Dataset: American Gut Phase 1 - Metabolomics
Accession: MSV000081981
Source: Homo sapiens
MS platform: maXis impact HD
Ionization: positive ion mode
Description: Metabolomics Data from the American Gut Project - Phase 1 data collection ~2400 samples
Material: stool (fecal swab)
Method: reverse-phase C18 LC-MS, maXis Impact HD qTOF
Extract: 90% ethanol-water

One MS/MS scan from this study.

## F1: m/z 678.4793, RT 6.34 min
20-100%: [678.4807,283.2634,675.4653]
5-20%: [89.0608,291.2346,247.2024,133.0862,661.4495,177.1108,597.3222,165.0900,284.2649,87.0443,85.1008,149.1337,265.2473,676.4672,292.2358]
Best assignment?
Ion formula C35H68NO11+; adduct and structure open. This scan alone may not settle the call.
